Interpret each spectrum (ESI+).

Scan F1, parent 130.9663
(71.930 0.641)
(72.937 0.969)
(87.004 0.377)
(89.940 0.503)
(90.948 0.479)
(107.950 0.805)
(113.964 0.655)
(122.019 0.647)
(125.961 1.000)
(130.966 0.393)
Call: Probably not a sample metabolite as such: iron adduct ion, FeC2H5NO2+. Confidence 0.97. tR 2.8 min.

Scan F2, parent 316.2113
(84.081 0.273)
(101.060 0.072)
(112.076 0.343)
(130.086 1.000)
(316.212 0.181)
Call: Likely formula C16H29NO5 ([M+H]+, ion C16H30NO5+). Confidence 0.73. tR 2.8 min.
Peaks:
- m/z 84.081 C5H10N+
- m/z 101.060 C5H9O2+
- m/z 112.076 C6H10NO+
- m/z 130.086 C6H12NO2+ (loss of C10H18O3)
- m/z 316.212 precursor

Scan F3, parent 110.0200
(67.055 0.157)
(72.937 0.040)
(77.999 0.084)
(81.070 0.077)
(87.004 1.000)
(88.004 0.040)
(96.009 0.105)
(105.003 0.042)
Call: Probably not a sample metabolite as such: magnesium adduct ion, MgC2H4N3O+. This scan alone may not settle the call. Confidence 0.90. tR 2.8 min.

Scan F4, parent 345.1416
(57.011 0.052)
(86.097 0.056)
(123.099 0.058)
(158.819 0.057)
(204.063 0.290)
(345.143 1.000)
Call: Ion formula C16H22N2NaO5+; adduct and structure open. This scan alone may not settle the call. Confidence 0.94. tR 2.8 min.
Peaks:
- m/z 86.097 C5H12N+
- m/z 204.063 C9H11NNaO3+ (loss of C7H11NO2)
- m/z 345.143 precursor

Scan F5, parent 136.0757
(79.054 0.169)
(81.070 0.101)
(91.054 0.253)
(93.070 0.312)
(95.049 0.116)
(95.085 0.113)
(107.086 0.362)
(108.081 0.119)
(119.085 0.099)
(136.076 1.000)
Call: Ion formula C8H10NO+; adduct and structure open. Confidence 1.00. tR 2.8 min.
Peaks:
- m/z 79.054 C6H7+ (loss of C2H3NO)
- m/z 81.070 C6H9+ (loss of C2HNO)
- m/z 91.054 C7H7+ (loss of CH3NO)
- m/z 93.070 C7H9+ (loss of HNCO)
- m/z 95.049 C6H7O+ (loss of C2H3N)
- m/z 108.081 C7H10N+ (loss of CO)
- m/z 136.076 precursor

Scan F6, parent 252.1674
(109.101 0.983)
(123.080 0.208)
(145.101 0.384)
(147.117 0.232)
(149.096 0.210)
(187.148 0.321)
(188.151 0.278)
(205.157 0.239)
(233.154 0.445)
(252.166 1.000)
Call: Mass differences fit CH2O2 + H2O to 188.151. Low-mass fragments fit 109.101 C8H13+. tR 2.9 min.

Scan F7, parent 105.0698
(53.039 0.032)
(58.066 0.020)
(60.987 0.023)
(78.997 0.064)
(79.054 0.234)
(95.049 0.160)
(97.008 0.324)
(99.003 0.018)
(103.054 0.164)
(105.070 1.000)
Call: Ion formula C8H9+; adduct and structure open. tR 2.9 min.

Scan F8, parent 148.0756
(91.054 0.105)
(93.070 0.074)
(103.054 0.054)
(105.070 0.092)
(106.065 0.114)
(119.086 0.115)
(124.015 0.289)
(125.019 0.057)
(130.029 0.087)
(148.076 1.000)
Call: Ion formula C9H10NO+; adduct and structure open. tR 2.9 min.

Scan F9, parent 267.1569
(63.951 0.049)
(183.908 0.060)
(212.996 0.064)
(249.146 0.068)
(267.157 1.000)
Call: Tentative composition C13H24NaO4+. Possibly formed in the source. tR 2.9 min.

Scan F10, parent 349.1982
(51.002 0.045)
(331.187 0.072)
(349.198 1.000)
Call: Tentative composition C18H30NaO5+. This scan alone may not settle the call. tR 3.0 min.

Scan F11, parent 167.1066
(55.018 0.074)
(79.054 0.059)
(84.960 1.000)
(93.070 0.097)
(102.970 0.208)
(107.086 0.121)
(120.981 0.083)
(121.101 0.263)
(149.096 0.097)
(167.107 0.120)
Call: Ion formula C10H15O2+; adduct and structure open. Much of the strong signal is not assigned to this ion. tR 3.0 min.

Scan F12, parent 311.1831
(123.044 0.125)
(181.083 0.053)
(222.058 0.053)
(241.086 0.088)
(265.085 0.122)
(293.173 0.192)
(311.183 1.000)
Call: Tentative composition C15H28NaO5+. Confidence 0.70. tR 3.0 min.
Peaks:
- m/z 123.044 C7H7O2+ (loss of C8H21NaO3)
- m/z 181.083 C8H14NaO3+ (loss of C7H14O2)
- m/z 293.173 C15H26NaO4+ (loss of H2O)
- m/z 311.183 precursor

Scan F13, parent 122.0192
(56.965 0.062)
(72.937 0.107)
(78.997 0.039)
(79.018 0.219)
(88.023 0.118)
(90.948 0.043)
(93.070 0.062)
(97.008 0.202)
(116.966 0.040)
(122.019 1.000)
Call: Unknown. tR 3.1 min.

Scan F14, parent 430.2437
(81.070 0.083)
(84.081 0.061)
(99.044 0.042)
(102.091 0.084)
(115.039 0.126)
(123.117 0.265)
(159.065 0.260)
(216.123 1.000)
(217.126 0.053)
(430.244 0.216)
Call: [M+H]+ of C21H35NO8, probably COC(=O)CCC(=O)OCCN1C(C)(C)CC(OC(=O)CCC(=O)OC)CC1(C)C. Confidence 0.78. tR 3.1 min.
Peaks:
- m/z 81.070 C6H9+
- m/z 84.081 C5H10N+ tetrahydropyridinium (piperidine type)
- m/z 99.044 C5H7O2+
- m/z 102.091 C5H12NO+
- m/z 115.039 C5H7O3+
- m/z 123.117 C9H15+
- m/z 159.065 C7H11O4+
- m/z 216.123 C10H18NO4+
- m/z 430.244 precursor
Chance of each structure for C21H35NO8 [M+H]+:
- 0.78 COC(=O)CCC(=O)OCCN1C(C)(C)CC(OC(=O)CCC(=O)OC)CC1(C)C
- 0.22 not listed

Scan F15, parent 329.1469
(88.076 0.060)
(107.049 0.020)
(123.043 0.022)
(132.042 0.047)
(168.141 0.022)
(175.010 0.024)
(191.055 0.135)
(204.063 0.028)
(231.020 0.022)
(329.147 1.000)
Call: Likely formula C16H22N2O4 ([M+Na]+, ion C16H22N2NaO4+). Confidence 0.73. tR 3.1 min.
Peaks:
- m/z 88.076 C4H10NO+
- m/z 107.049 C7H7O+
- m/z 132.042 C6H7NNaO+ (loss of C10H15NO3)
- m/z 191.055 C8H10NNaO3+•
- m/z 204.063 C9H11NNaO3+ (loss of C7H11NO)
- m/z 329.147 precursor

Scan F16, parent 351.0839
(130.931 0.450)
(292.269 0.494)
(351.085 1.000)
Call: Tentative composition C18H16NaO6+. This scan alone may not settle the call. tR 3.1 min.

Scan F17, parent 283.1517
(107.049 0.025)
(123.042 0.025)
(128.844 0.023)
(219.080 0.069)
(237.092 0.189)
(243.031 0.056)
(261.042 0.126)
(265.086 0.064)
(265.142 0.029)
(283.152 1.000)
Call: Mass differences fit H2O to 265.142. tR 3.1 min.

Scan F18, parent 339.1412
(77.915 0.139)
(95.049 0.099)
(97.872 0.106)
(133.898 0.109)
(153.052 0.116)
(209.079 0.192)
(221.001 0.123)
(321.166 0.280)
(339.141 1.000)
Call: Tentative composition C15H24NaO7+. This scan alone may not settle the call. tR 3.1 min.

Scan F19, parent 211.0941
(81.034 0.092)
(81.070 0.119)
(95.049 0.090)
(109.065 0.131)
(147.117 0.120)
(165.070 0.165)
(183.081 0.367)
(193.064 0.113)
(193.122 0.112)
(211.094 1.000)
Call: Tentative composition C9H16NaO4+. This scan alone may not settle the call. tR 3.2 min.

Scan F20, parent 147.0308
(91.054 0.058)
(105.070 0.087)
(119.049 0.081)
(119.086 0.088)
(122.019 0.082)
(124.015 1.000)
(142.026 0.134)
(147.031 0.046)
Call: No annotation. tR 3.2 min.

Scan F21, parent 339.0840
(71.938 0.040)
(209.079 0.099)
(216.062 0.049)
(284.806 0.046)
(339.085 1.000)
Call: Tentative composition C17H16NaO6+. This scan alone may not settle the call. tR 3.2 min.

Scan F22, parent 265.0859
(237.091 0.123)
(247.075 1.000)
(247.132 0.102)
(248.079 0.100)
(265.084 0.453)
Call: Likely formula C17H12O3 ([M+H]+, ion C17H13O3+). This scan alone may not settle the call. Confidence 0.75. tR 3.2 min.
Peaks:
- m/z 237.091 C16H13O2+ (loss of CO)
- m/z 247.075 C17H11O2+ (loss of H2O)
- m/z 265.084 precursor

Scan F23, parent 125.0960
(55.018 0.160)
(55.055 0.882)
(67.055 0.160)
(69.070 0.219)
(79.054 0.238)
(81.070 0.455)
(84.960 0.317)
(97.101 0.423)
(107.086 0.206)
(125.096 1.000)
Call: Likely formula C8H12O ([M+H]+, ion C8H13O+). Confidence 0.79. tR 3.2 min.
Peaks:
- m/z 55.018 C3H3O+ (loss of C5H10)
- m/z 55.055 C4H7+ (loss of C4H6O)
- m/z 67.055 C5H7+ (loss of C3H6O)
- m/z 69.070 C5H9+ (loss of C3H4O)
- m/z 79.054 C6H7+ (loss of C2H6O)
- m/z 81.070 C6H9+ (loss of C2H4O)
- m/z 97.101 C7H13+ (loss of CO)
- m/z 107.086 C8H11+ (loss of H2O)
- m/z 125.096 precursor

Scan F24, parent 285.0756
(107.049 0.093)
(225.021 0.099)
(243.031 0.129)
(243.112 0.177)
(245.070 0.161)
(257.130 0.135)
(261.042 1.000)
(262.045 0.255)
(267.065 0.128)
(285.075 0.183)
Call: Ion formula C16H13O5+; adduct and structure open. This scan alone may not settle the call. Much of the strong signal is not assigned to this ion. tR 3.2 min.

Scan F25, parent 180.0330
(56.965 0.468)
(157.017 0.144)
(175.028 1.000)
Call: Probably not a sample metabolite as such: calcium adduct ion, CaC7H10NO2+. Confidence 0.60. tR 3.2 min.

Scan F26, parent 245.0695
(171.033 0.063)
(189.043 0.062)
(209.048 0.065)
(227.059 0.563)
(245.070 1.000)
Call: Likely metal adduct ion. Confidence 0.92. tR 3.2 min.

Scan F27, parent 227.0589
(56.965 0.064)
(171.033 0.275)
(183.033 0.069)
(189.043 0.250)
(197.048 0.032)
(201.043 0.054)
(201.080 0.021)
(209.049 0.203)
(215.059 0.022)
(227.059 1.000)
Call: Likely metal adduct ion. Confidence 0.97. tR 3.2 min.

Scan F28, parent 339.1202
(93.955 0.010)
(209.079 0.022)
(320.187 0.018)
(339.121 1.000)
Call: Tentative composition C18H20NaO5+. tR 3.2 min.

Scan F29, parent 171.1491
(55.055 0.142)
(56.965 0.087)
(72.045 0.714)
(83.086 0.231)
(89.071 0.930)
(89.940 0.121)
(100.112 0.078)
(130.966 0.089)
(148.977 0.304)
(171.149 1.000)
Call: Likely formula C9H18N2O ([M+H]+, ion C9H19N2O+). Confidence 0.88. tR 3.3 min.
Peaks:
- m/z 55.055 C4H7+ (loss of C5H12N2O)
- m/z 72.045 C3H6NO+ (loss of C6H13N)
- m/z 83.086 C6H11+ (loss of C3H8N2O)
- m/z 89.071 C3H9N2O+ (loss of C6H10)
- m/z 100.112 C6H14N+ (loss of C3H5NO)
- m/z 171.149 precursor
Chance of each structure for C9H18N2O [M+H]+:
- 0.27 3-Cyclohexyl-1,1-dimethylurea, CN(C)C(=O)NC1CCCCC1
- 0.73 not listed

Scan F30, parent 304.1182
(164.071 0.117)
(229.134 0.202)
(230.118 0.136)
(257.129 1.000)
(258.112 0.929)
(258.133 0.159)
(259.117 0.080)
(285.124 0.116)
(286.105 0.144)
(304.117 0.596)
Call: Mass differences fit CH2O2 to 258.112, C2H2O3 to 230.118. tR 3.3 min.

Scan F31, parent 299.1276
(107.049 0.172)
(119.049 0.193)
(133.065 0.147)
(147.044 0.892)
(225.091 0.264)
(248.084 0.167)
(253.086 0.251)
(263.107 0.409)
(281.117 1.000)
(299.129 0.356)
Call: [M+H]+ of C18H18O4, probably Enterolactone, O=C1OCC(Cc2cccc(O)c2)C1Cc1cccc(O)c1. Confidence 0.74. tR 3.4 min.
Peaks:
- m/z 107.049 C7H7O+ (loss of C11H12O3)
- m/z 119.049 C8H7O+ (loss of C10H12O3)
- m/z 133.065 C9H9O+ (loss of C9H10O3)
- m/z 147.044 C9H7O2+ (loss of C9H12O2)
- m/z 225.091 C15H13O2+ (loss of C3H6O2)
- m/z 248.084 C17H12O2+•
- m/z 253.086 C16H13O3+ (loss of C2H6O)
- m/z 263.107 C18H15O2+ (loss of 2 H2O)
- m/z 281.117 C18H17O3+ (loss of H2O)
- m/z 299.129 precursor
Chance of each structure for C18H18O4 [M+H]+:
- 0.74 Enterolactone, O=C1OCC(Cc2cccc(O)c2)C1Cc1cccc(O)c1
- 0.26 not listed

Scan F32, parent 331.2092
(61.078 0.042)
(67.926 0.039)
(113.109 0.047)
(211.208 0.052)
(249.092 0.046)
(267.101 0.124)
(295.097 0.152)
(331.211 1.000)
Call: Ion formula C15H32NaO6+; adduct and structure open. This ion alone may not settle the call. tR 3.4 min.

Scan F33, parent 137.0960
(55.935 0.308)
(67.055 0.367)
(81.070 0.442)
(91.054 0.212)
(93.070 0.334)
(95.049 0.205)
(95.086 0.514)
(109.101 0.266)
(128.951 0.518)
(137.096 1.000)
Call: Ion formula C9H13O+; adduct and structure open. Confidence 1.00. tR 3.4 min.
Peaks:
- m/z 67.055 C5H7+ (loss of C4H6O)
- m/z 81.070 C6H9+ (loss of C3H4O)
- m/z 91.054 C7H7+ (loss of C2H6O)
- m/z 93.070 C7H9+ (loss of C2H4O)
- m/z 95.049 C6H7O+ (loss of C3H6)
- m/z 95.086 C7H11+ (loss of C2H2O)
- m/z 109.101 C8H13+ (loss of CO)
- m/z 137.096 precursor

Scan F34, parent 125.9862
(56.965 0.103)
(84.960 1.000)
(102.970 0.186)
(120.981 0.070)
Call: Probably not a sample metabolite as such: calcium adduct ion, CaC3H4NO2+. Confidence 0.65. tR 3.5 min.

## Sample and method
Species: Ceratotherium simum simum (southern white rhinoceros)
Acquired on: Q Exactive
Latitude and longitude as deposited: 32.88 N, 117.23 W
Extract: methanol-water (1:1)
Method: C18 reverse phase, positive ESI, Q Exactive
Material: feces
Health: healthy
Sex: female
Setting: zoo
Study: SD Zoo - Rhino fecal samples 2019
Tags: Rhino, fecal
Accession: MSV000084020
